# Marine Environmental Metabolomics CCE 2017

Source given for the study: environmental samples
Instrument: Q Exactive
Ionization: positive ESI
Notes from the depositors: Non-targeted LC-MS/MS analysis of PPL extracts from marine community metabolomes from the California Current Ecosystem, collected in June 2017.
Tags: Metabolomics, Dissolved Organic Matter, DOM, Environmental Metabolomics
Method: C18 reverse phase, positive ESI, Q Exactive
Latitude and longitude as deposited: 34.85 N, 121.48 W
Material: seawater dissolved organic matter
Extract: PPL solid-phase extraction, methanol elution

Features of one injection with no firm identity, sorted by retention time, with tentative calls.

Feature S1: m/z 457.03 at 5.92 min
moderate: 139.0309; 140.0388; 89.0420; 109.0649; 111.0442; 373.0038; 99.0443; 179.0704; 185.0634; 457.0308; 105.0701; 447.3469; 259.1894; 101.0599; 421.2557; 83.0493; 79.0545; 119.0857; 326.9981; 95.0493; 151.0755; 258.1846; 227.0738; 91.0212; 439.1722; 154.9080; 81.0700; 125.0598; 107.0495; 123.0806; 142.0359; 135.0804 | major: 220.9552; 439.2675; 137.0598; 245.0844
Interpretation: By mass alone: 135.0804 C9H11O+, 125.0598 C7H9O2+, 123.0806 C8H11O+, 119.0857 C9H11+, 111.0442 C6H7O2+, 109.0649 C7H9O+, 107.0495 C7H7O+, 105.0701 C8H9+, 101.0599 C5H9O2+, 99.0443 C5H7O2+, 95.0493 C6H7O+, 83.0493 C5H7O+, 81.0700 C6H9+, 79.0545 C6H7+.

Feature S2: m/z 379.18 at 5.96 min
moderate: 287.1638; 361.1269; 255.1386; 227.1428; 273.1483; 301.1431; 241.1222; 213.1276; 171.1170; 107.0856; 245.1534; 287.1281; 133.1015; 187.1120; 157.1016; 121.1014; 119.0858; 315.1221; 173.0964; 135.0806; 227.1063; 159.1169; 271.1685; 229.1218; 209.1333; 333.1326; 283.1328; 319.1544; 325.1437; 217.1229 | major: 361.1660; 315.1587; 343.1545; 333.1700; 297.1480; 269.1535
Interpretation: Reads as calcium adduct ion (CaC16H34NO4Cl+).

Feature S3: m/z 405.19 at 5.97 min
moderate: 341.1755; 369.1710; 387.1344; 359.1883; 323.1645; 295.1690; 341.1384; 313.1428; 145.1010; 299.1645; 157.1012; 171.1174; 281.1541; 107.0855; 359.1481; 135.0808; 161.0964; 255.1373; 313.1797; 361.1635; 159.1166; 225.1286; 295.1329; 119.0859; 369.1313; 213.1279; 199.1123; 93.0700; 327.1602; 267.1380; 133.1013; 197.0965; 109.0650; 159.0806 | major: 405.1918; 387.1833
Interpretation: By mass alone: 171.1174 C13H15+, 159.1166 C12H15+, 135.0808 C9H11O+, 133.1013 C10H13+, 119.0859 C9H11+, 109.0650 C7H9O+, 107.0855 C8H11+, 93.0700 C7H9+.

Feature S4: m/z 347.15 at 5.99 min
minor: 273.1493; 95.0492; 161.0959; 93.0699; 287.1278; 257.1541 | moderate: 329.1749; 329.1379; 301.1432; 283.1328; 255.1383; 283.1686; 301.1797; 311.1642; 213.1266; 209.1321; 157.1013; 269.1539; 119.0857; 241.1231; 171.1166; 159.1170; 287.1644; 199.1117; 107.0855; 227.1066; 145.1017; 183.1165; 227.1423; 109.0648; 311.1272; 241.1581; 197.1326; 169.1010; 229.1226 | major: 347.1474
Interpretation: By mass alone: 171.1166 C13H15+, 169.1010 C13H13+, 161.0959 C11H13O+, 159.1170 C12H15+, 119.0857 C9H11+, 109.0648 C7H9O+, 107.0855 C8H11+, 95.0492 C6H7O+, 93.0699 C7H9+.

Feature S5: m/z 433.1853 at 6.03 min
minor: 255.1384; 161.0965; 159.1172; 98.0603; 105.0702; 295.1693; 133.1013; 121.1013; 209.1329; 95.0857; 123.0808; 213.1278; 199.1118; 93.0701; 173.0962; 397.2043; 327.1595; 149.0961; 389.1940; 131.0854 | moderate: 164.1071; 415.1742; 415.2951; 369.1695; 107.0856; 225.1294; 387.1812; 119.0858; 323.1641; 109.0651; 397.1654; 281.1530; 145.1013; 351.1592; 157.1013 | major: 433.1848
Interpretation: By mass alone: 164.1071 C10H14NO+, 159.1172 C12H15+, 149.0961 C10H13O+, 133.1013 C10H13+, 131.0854 C10H11+, 123.0808 C8H11O+, 121.1013 C9H13+, 119.0858 C9H11+, 109.0651 C7H9O+, 107.0856 C8H11+, 105.0702 C8H9+, 98.0603 C5H8NO+, 95.0857 C7H11+, 93.0701 C7H9+.

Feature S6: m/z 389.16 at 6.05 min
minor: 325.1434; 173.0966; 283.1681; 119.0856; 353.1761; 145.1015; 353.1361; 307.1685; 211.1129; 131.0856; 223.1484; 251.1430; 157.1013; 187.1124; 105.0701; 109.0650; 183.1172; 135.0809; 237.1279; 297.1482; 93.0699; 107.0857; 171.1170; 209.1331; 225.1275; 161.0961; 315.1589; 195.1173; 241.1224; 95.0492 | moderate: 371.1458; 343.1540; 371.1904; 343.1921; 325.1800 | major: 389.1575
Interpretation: By mass alone: 171.1170 C13H15+, 135.0809 C9H11O+, 131.0856 C10H11+, 119.0856 C9H11+, 109.0650 C7H9O+, 107.0857 C8H11+, 105.0701 C8H9+, 95.0492 C6H7O+, 93.0699 C7H9+.

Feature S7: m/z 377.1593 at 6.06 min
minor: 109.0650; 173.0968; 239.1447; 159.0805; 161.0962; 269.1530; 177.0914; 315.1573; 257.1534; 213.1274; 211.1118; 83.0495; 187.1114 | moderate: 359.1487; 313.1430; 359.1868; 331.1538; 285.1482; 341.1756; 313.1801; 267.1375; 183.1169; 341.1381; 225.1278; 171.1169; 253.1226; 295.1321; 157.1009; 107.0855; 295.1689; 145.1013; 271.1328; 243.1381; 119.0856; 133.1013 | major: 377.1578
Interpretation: By mass alone: 171.1169 C13H15+, 133.1013 C10H13+, 119.0856 C9H11+, 109.0650 C7H9O+, 107.0855 C8H11+, 83.0495 C5H7O+.

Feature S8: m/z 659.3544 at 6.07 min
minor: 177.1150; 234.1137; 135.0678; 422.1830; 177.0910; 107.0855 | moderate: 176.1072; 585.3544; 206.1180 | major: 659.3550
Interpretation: No confident match or formula.
